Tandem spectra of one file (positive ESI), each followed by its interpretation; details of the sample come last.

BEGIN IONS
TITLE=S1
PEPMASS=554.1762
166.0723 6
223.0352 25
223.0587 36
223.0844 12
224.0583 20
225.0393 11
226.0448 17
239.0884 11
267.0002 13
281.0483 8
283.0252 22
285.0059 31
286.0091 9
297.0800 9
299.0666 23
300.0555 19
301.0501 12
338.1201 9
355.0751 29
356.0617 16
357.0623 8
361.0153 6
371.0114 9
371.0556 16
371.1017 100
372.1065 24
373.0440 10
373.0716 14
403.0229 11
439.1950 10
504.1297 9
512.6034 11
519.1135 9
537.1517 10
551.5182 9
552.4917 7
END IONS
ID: Reads as siloxane background ion. This scan alone may not settle the call. Confidence 0.93. Observed at 7.7 min.

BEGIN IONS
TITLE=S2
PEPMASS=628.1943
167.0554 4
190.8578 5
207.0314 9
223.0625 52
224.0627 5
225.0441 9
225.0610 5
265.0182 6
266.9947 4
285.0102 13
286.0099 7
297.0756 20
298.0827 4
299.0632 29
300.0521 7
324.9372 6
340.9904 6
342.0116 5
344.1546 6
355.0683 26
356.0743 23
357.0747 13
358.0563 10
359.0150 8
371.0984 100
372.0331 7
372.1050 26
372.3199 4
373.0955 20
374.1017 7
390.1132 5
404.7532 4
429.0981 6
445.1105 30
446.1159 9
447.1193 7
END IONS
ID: Reads as siloxane background ion. This scan alone may not settle the call. Confidence 0.93. Observed at 8.2 min.

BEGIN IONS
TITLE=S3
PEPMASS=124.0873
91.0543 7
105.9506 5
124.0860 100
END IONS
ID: Ion formula probably C6H10N3+. This scan alone may not settle the call. Observed at 8.6 min.

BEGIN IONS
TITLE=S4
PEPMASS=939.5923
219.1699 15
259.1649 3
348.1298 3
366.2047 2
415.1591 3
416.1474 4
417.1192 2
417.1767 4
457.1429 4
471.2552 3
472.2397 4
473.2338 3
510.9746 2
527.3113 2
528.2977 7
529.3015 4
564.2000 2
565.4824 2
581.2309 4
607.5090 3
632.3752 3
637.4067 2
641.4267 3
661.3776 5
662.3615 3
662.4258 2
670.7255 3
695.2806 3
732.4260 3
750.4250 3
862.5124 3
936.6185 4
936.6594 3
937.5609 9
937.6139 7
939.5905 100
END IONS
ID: [M+Na]+ of C56H84O10; best candidate, uncertain: CC(C)(C)c1cc(CCC(=O)OCC(CO)(COC(=O)CCc2cc(C(C)(C)C)c(O)c(C(C)(C)C)c2)COC(=O)CCc2cc(C(C)(C)C)c(O)c(C(C)(C)C)c2)cc(C(C)(C)C)c1O. Another ion of the same compound would help confirm this. Confidence 0.64. Observed at 8.8 min.
Peaks:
939.5905 C56H84NaO10+ (precursor)
259.1649 C15H24NaO2+
219.1699 C13H24NaO+

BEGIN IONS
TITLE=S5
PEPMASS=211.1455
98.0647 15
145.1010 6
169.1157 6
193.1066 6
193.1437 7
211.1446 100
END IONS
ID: Ion formula probably C11H19N2O2+. This scan alone may not settle the call. Observed at 8.9 min.

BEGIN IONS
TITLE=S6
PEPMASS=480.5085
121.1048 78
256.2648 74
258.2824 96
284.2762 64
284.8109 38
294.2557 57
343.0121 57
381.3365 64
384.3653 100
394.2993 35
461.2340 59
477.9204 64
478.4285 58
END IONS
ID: Ion formula probably C32H66NO+. This scan alone may not settle the call. Observed at 8.9 min.

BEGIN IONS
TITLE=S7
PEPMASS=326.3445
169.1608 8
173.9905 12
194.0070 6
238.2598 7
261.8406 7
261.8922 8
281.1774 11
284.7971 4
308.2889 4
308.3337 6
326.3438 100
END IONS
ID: Ion formula probably C21H44NO+. This scan alone may not settle the call. Observed at 9.0 min.

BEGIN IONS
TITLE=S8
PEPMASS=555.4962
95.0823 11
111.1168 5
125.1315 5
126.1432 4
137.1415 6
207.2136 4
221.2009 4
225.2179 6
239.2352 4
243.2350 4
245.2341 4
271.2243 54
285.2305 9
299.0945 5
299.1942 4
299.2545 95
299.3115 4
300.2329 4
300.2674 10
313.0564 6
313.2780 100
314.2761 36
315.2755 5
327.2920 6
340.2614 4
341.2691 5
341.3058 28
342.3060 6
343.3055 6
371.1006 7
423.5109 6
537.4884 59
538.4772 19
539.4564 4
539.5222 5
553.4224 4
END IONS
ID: Ion formula probably C34H67O5+. This scan alone may not settle the call. Confidence 0.89. Observed at 9.1 min.
Peaks:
537.4884 C34H65O4+ loss of H2O
341.3058 C21H41O3+
341.2691 C20H37O4+
327.2920 C20H39O3+
299.2545 C18H35O3+
271.2243 C16H31O3+
239.2352 C16H31O+
125.1315 C9H17+
111.1168 C8H15+

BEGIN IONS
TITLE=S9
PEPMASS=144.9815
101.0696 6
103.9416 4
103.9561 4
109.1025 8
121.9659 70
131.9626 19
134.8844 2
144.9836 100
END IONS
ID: Reads as inorganic or metal-containing ion. Confidence 0.80. Observed at 9.9 min.

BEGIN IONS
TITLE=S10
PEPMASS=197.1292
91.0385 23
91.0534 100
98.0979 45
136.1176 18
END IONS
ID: C10H17N2O2+; most likely C10H16N2O2 as [M+H]+. No structure assigned. This scan alone may not settle the call. Confidence 0.77. Observed at 9.9 min.
Peaks:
98.0979 C6H12N+ loss of C4H5NO2
91.0534 C7H7+

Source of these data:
Sample origin: Staphylococcus epidermidis
Mass spectrometer: maXis
Sample metadata: material: bacterial culture supernatant extract; setting: healthy human skin isolate; extract: methanol; medium: Tryptic Soy Broth
Study: Staphylococcus healthy skin isolates
Repository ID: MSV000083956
